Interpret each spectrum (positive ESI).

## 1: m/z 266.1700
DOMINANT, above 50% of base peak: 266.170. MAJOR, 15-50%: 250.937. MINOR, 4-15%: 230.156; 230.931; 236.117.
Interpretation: The ion is C13H25NNaO3+. This ion alone may not settle the call. It comes off at 4.1 min.

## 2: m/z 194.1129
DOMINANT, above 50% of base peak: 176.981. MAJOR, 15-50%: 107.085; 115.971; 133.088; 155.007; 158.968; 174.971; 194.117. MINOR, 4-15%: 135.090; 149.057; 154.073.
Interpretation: Reads as inorganic or metal-containing ion. It comes off at 4.2 min.

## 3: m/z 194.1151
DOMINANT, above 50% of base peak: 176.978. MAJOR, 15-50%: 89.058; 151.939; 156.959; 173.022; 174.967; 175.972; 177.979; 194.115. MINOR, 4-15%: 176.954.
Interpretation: Reads as inorganic or metal-containing ion. This scan alone may not settle the call. It comes off at 4.3 min.

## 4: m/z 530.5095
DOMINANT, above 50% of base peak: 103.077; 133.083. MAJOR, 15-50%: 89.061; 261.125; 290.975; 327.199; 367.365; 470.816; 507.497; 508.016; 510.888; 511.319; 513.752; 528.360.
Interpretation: By mass alone: 89.061 C4H9O2+. Possible markers: 89.061 (polyethylene glycol unit). It comes off at 4.4 min.

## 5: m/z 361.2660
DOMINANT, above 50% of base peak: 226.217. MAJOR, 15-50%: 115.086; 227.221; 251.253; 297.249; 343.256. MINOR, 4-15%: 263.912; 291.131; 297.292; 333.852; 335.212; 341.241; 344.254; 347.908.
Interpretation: Best ion formula, uncertain: C18H37N2O5+. This scan alone may not settle the call. It comes off at 4.4 min.

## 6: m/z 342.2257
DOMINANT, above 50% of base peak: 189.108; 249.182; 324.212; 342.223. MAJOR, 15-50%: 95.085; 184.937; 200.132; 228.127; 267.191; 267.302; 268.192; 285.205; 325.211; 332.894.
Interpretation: No annotation. It comes off at 4.4 min.

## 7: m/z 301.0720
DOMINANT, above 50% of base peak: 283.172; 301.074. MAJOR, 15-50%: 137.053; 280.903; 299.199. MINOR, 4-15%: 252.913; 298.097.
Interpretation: Best ion formula, uncertain: C18H15NaOP+. This ion alone may not settle the call. It comes off at 4.5 min.

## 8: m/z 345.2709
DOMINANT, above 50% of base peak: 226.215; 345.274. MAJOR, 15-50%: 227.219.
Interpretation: [M+H]+ of C18H36N2O4; a weak lead is CCCCCCCCCCCC(=O)NCCN(CCO)CC(=O)O or something close to it. Likely class: Carboxylic acids and derivatives. This scan alone may not settle the call. It comes off at 4.5 min.
Chance of each structure for C18H36N2O4 [M+H]+: CCCCCCCCCCCC(=O)NCCN(CCO)CC(=O)O: 58%; not listed: 42%
Fragment ions: 345.274 C18H37N2O4+ (precursor); 226.215 C14H28NO+

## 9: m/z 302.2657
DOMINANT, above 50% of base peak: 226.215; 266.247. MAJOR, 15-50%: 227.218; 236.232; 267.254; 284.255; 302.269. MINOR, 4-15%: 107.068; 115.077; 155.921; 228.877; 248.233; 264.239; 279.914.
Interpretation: Ion C17H36NO3+, likely [M+H]+ of C17H35NO3; structure open. This scan alone may not settle the call. It comes off at 4.5 min.
Fragment ions: 302.269 C17H36NO3+ (precursor); 266.247 C17H32NO+ (loss of 2 H2O); 226.215 C14H28NO+ (loss of C3H8O2); 115.077 C6H11O2+

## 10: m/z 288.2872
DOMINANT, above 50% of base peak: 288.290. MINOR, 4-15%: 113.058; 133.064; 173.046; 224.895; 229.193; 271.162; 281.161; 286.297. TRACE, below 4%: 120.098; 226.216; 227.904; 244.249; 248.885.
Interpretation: Best ion formula, uncertain: C17H38NO2+. This scan alone may not settle the call. It comes off at 4.7 min.

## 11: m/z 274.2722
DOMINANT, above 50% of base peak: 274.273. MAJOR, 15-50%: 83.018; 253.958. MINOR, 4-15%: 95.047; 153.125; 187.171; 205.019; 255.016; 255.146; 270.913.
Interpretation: Best ion formula, uncertain: C16H36NO2+. This scan alone may not settle the call. It comes off at 4.7 min.

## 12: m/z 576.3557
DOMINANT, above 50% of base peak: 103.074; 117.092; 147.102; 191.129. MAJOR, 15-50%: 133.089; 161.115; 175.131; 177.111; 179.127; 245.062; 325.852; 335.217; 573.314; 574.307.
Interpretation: The ion is C25H54NO13+. This scan alone may not settle the call. It comes off at 4.7 min.
Fragment ions: 191.129 C9H19O4+; 179.127 C8H19O4+; 177.111 C8H17O4+; 175.131 C9H19O3+; 147.102 C7H15O3+; 117.092 C6H13O2+; 103.074 C5H11O2+

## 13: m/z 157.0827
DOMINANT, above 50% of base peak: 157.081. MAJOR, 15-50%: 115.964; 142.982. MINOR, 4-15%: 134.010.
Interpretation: Reads as inorganic or metal-containing ion. This scan alone may not settle the call. It comes off at 4.8 min.

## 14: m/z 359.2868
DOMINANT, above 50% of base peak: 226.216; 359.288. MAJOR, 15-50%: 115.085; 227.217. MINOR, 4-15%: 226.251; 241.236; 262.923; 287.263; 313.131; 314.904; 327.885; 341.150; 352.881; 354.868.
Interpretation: Best ion formula, uncertain: C19H39N2O4+. This scan alone may not settle the call. It comes off at 4.8 min.
Chance of each structure for C19H38N2O4 [M+H]+: CCCCCCCCCCCC(=O)NCCN(CCO)C(C)C(=O)O: 9%; CCCCCCCCCCCC(=O)NCCN(CCO)CCC(=O)O: 7%; not listed: 84%
Fragment ions: 359.288 C19H39N2O4+ (precursor); 226.251 C15H32N+; 226.216 C14H28NO+; 115.085 C5H11N2O+

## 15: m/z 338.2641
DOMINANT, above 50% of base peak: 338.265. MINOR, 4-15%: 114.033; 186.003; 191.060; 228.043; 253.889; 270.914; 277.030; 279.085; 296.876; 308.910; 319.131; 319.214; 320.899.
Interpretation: Best ion formula, uncertain: C18H37NNaO3+. This ion alone may not settle the call. It comes off at 4.8 min.

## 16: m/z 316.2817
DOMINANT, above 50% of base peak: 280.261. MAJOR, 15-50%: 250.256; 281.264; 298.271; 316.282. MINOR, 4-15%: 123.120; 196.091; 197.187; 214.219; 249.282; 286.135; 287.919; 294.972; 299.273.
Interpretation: Ion C18H38NO3+, likely [M+H]+ of C18H37NO3; structure open. This scan alone may not settle the call. It comes off at 4.8 min.
Chance of each structure: FA 18:1+1O, CCCCCCCCC1OC1CCCCCCCC(=O)O as [M+NH4]+: 19%; Prosopine, CC(O)CCCCCCCCCCC1CCC(O)C(CO)N1 as [M+H]+: 3%; not listed: 78%
Fragment ions: 316.282 C18H38NO3+ (precursor); 298.271 C18H36NO2+ (loss of H2O); 280.261 C18H34NO+ (loss of 2 H2O); 214.219 C13H28NO+

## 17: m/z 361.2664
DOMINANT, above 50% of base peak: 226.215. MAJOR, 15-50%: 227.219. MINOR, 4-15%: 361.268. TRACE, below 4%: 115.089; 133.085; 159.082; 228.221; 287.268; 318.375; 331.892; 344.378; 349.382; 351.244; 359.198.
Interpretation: Best ion formula, uncertain: C18H37N2O5+. This scan alone may not settle the call. It comes off at 4.9 min.
Chance of each structure for C18H36N2O5 [M+H]+: CCCCCCCCCCCC(=O)NCCN(CC(=O)O)C(O)CO: 28%; not listed: 72%
Fragment ions: 361.268 C18H37N2O5+ (precursor); 226.215 C14H28NO+

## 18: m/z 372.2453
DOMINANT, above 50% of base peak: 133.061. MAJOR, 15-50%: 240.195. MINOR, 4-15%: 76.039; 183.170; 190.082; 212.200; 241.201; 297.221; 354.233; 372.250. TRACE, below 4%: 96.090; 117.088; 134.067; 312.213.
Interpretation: [M+H]+ of C18H33N3O5; probably CCCCCCCCCCCC(=O)NCC(=O)NCC(=O)NCC(=O)O or a near isomer. It comes off at 4.9 min.
Chance of each structure for C18H33N3O5 [M+H]+: CCCCCCCCCCCC(=O)NCC(=O)NCC(=O)NCC(=O)O: 72%; not listed: 28%
Fragment ions: 372.250 C18H34N3O5+ (precursor); 297.221 C16H29N2O3+ (loss of C2H5NO2); 240.195 C14H26NO2+; 212.200 C13H26NO+; 190.082 C6H12N3O4+; 133.061 C4H9N2O3+; 76.039 C2H6NO2+

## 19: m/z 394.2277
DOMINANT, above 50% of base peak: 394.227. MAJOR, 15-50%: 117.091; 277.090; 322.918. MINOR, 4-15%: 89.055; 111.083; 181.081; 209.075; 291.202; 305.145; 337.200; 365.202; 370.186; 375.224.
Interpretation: [M+Na]+ of C18H33N3O5; a weak lead is CCCCCCCCCCCC(=O)NCC(=O)NCC(=O)NCC(=O)O or something close to it. This ion alone may not settle the call. It comes off at 4.9 min.
Fragment ions: 394.227 C18H33N3NaO5+ (precursor); 365.202 C17H30N2NaO5+ (loss of CH3N); 337.200 C17H30NaO5+ (loss of CH3N3); 305.145 C14H22N2NaO4+ (loss of C4H11NO); 291.202 C15H28N2NaO2+; 181.081 C5H13N2O5+; 117.091 C6H13O2+

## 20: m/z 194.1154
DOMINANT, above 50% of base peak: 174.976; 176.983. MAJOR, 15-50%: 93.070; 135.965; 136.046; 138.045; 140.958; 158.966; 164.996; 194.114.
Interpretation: Reads as inorganic or metal-containing ion. This scan alone may not settle the call. It comes off at 5.0 min.

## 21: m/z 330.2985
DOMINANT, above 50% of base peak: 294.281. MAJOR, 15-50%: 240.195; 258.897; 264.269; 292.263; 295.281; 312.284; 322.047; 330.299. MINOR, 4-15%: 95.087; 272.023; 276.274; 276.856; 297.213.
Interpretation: Best ion formula, uncertain: C19H40NO3+. It comes off at 5.1 min.

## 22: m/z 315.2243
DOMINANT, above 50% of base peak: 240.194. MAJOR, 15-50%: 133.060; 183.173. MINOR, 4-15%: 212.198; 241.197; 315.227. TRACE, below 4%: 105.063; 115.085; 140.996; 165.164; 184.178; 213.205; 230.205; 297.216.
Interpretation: Ion C16H31N2O4+, likely [M+H]+ of C16H30N2O4; structure open. Likely class: Carboxylic acids and derivatives. This scan alone may not settle the call. It comes off at 5.1 min.
Chance of each structure for C16H30N2O4 [M+H]+: 2-[[2-(dodecanoylamino)acetyl]amino]acetic acid, CCCCCCCCCCCC(=O)NCC(=O)NCC(=O)O: 40%; not listed: 60%
Fragment ions: 315.227 C16H31N2O4+ (precursor); 240.194 C14H26NO2+ (loss of C2H5NO2); 183.173 C12H23O+; 133.060 C4H9N2O3+

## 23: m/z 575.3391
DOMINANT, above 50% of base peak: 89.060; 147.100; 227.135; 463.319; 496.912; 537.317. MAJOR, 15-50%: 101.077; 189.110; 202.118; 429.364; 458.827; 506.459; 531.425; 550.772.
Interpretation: Best ion formula, uncertain: C29H51O11+. This scan alone may not settle the call. Some main peaks are unassigned, so the spectrum may be mixed. It comes off at 5.1 min.

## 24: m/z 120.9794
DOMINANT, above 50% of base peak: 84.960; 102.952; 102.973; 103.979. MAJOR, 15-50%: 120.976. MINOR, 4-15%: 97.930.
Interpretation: Reads as inorganic or metal-containing ion. It comes off at 5.2 min.

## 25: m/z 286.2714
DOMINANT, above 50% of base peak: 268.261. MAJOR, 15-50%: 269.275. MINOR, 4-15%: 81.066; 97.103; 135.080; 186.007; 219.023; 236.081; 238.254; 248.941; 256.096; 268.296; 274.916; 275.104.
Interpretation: Ion C17H36NO2+, likely [M+H]+ of C17H35NO2; structure open. This scan alone may not settle the call. It comes off at 5.2 min.
Fragment ions: 268.261 C17H34NO+ (loss of H2O); 238.254 C16H32N+ (loss of CH4O2); 97.103 C7H13+

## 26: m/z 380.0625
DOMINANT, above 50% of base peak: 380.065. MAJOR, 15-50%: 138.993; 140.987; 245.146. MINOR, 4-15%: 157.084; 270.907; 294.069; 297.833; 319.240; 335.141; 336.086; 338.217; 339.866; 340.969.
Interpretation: The ion is C19H16ClNNaO4+. This ion alone may not settle the call. It comes off at 5.2 min.

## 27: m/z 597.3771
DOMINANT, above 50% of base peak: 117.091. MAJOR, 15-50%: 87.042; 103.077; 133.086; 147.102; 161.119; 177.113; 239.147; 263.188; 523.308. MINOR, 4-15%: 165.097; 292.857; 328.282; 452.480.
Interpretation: By mass alone: 103.077 C5H11O2+, 87.042 C4H7O2+. It comes off at 5.3 min.

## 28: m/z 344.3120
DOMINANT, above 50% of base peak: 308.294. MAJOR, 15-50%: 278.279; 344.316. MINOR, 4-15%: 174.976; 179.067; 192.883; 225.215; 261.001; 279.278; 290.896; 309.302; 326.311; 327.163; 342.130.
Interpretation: The ion is C20H42NO3+. This scan alone may not settle the call. It comes off at 5.4 min.
Fragment ions: 344.316 C20H42NO3+ (precursor); 308.294 C20H38NO+ (loss of 2 H2O)

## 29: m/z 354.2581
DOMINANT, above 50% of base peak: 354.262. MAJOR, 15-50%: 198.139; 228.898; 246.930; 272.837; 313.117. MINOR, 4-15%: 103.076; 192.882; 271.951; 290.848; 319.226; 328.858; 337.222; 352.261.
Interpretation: The ion is C18H37NNaO4+. This ion alone may not settle the call. Some main peaks are unassigned, so the spectrum may be mixed. It comes off at 5.4 min.

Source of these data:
Organism: Homo sapiens
Acquired on: maXis
Study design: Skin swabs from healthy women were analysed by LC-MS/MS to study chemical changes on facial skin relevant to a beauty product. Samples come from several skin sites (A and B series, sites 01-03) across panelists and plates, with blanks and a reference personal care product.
Clinical group: healthy
Method: C18 reverse phase, ESI positive, maXis
Extract: ethanol-water 1:1
Material: facial skin swab
Data set: Shiseido skin samples
